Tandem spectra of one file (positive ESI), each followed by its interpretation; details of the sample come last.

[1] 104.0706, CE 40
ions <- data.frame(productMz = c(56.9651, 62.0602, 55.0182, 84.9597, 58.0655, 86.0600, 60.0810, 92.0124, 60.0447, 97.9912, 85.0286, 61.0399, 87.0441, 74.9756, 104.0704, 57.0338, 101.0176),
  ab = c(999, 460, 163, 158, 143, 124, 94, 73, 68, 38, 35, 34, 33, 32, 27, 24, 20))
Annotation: Ion C4H10NO2+, likely [M+H]+ of C4H9NO2; structure open. The spectrum may be mixed. tR 1.2 min.

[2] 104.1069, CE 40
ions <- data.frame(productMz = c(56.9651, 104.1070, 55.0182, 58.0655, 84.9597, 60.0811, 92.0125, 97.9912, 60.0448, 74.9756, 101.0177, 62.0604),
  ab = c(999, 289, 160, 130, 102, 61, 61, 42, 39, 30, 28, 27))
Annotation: Ion formula probably C5H14NO+. A better scan would help confirm this. Much of the strong signal is not assigned to this ion. The spectrum may be mixed. tR 1.2 min.

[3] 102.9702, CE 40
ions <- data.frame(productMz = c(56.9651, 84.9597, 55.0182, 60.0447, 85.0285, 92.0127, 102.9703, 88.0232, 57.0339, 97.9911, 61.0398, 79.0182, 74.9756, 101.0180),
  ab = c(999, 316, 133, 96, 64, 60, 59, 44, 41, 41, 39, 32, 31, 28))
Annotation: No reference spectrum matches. No formula scored well. Mass differences fit H2O to 84.9597, CH2O2 to 56.9651. The spectrum may be mixed. tR 1.2 min.

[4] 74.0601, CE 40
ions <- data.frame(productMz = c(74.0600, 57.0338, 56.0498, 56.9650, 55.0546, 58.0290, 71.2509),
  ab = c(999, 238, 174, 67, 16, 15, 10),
  annotation = c("precursor", "C3H5O+ loss of NH3", "C3H6N+ loss of H2O", NA, NA, "C2H4NO+ loss of CH4", NA))
Annotation: Composition C3H8NO+; not identified further. Possibly formed in the source. Estimated probability 1.00. The spectrum may be mixed. tR 1.2 min.

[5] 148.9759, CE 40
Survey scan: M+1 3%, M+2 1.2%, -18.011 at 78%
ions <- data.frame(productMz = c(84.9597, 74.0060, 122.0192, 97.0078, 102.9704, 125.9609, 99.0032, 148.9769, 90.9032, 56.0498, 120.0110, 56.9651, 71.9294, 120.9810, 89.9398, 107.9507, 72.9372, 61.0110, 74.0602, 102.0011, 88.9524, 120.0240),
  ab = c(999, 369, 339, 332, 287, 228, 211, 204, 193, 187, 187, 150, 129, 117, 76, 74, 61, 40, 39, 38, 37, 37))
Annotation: Likely inorganic or metal-containing ion. Estimated probability 0.80. tR 1.3 min.

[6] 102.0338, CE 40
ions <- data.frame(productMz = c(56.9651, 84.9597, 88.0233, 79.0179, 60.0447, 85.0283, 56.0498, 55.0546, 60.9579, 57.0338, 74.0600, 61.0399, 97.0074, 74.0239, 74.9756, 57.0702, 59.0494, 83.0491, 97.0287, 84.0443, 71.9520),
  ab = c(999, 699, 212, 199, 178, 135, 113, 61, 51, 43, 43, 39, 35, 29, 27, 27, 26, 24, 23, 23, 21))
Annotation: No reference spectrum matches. No formula scored well. The spectrum may be mixed. tR 1.4 min.

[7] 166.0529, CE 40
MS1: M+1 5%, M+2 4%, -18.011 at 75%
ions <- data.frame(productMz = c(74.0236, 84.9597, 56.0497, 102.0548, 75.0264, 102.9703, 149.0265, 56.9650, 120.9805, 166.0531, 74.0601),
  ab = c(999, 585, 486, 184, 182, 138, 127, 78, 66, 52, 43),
  annotation = c("C2H4NO2+ loss of C3H8OS", NA, "C3H6N+ loss of C2H6O3S", "C4H8NO2+ (*CCC(N)C(=O)O)", NA, NA, "C5H9O3S+ loss of NH3", NA, NA, "precursor", "C3H8NO+ loss of C2H4O2S"))
Annotation: Likely Methionine sulfoxide, C[S+]([O-])CCC(N)C(=O)O (C5H11NO3S, [M+H]+). Likely class: Carboxylic acids and derivatives. Estimated probability 0.80. tR 1.4 min.
Structure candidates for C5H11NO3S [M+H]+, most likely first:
Methionine sulfoxide, C[S+]([O-])CCC(N)C(=O)O: 80%
other: 20%

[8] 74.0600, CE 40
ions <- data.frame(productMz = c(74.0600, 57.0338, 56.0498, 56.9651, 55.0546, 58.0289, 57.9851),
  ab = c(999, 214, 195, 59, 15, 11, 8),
  annotation = c("precursor", "C3H5O+ loss of NH3", "C3H6N+ loss of H2O", NA, NA, "C2H4NO+ loss of CH4", NA))
Annotation: Ion C3H8NO+, likely [M+H]+ of C3H7NO; structure open. Estimated probability 0.98. tR 1.4 min.
Structure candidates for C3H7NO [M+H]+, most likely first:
Aminoacetone, CC(=O)CN: 43%
Propanamide, CCC(N)=O: 4%
3-Aminopropanal, NCCC=O: 3%
other: 50%

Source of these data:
Organism or sample type: Canis lupus familiaris
Instrument: Thermo Q Exactive Orbitrap
Material: serum
Run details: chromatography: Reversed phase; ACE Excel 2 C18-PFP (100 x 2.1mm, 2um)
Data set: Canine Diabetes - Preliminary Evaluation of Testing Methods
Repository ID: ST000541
